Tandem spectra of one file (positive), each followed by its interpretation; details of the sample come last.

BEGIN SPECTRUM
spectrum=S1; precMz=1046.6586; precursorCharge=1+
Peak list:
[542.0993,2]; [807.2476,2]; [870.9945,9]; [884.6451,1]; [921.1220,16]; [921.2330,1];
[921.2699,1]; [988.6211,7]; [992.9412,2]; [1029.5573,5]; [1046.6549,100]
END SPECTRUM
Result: Composition C52H97NNaO18+; not identified further. Another ion of the same compound would help confirm this. Observed at 22.8 min.

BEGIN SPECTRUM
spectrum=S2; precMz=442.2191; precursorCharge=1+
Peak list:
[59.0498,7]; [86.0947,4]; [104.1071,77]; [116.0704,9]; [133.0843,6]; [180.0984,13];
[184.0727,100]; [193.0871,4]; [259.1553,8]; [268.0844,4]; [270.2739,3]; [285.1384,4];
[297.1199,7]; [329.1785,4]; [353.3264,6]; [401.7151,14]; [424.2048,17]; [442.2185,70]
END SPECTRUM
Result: Likely formula C18H36NO9P ([M+H]+, ion C18H37NO9P+). Class: Glycerophospholipids. Observed at 23.1 min.
Annotated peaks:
59.0498 = C3H7O+
104.1071 = C5H14NO+
116.0704 = C5H10NO2+
184.0727 = C5H15NO4P+
193.0871 = C11H13O3+
259.1553 = C13H23O5+
442.2185 = C18H37NO9P+ precursor

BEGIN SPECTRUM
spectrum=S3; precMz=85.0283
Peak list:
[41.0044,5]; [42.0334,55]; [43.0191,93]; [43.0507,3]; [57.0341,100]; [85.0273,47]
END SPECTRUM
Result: Composition C4H5O2+; not identified further. This scan alone may not settle the call. Observed at 23.1 min.

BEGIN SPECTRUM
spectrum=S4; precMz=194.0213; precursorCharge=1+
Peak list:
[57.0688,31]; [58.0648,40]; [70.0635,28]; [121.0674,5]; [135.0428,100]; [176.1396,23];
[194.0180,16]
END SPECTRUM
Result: Small ions: 58.0648 C3H8N+, 57.0688 C4H9+. Observed at 23.4 min.

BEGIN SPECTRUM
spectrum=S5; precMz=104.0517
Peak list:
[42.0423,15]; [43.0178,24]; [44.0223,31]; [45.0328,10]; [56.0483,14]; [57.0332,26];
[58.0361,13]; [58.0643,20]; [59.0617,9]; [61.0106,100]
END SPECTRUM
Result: Likely formula C4H9NS ([M+H]+, ion C4H10NS+). This scan alone may not settle the call. Observed at 23.4 min.
Annotated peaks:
56.0483 = C3H6N+
58.0643 = C3H8N+
61.0106 = C2H5S+
Candidates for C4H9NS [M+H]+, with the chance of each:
0.13 CSCCC=N (in silico)
0.08 1-(methylsulfanylmethyl)aziridine, CSCN1CC1
0.04 N-(methylsulfanylmethyl)ethenamine, C=CNCSC
0.75 something else

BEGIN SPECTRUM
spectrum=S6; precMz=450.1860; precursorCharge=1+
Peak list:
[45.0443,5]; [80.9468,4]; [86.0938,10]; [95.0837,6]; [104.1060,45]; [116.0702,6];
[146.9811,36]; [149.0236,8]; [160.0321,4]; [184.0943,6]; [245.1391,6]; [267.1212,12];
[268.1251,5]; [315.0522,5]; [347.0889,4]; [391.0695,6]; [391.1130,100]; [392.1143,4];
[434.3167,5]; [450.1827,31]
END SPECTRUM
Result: A weak lead: LPC 9:1;O2, C17H34NO9P, [M+Na]+. Observed at 23.5 min.
Annotated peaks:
104.1060 = C5H14NO+
116.0702 = C5H10NO2+
146.9811 = C2H5NaO4P+
149.0236 = C8H5O3+
184.0943 = C7H15NNaO3+
245.1391 = C12H21O5+
391.1130 = C14H25NaO9P+
450.1827 = C17H34NNaO9P+ precursor

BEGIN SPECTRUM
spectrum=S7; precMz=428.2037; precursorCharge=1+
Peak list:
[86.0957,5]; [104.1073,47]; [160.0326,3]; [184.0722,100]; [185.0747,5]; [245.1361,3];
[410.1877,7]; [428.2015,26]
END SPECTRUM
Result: Probably LPC 9:1;O2, C17H34NO9P, as [M+H]+. Observed at 23.5 min.
Annotated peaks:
86.0957 = C5H12N+
104.1073 = C5H14NO+
184.0722 = C5H15NO4P+
428.2015 = C17H35NO9P+ precursor

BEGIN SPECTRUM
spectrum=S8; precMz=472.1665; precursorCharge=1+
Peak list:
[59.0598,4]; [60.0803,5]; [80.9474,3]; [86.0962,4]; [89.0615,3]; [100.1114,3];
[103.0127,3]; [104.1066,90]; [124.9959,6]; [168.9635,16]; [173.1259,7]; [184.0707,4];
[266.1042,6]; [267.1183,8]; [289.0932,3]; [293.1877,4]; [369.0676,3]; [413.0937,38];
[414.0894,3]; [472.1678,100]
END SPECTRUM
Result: Precursor loses C3H9N to 413.0937. Small ions: 104.1066 C5H14NO+, 60.0803 C3H10N+. Commonly read as 104.1066 (choline), though other structures fit. Observed at 24.1 min.

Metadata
Source: Homo sapiens
MS platform: 6545 Q-TOF LC/MS
Data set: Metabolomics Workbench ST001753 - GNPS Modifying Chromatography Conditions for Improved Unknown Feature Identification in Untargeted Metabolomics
Keywords: GNPS
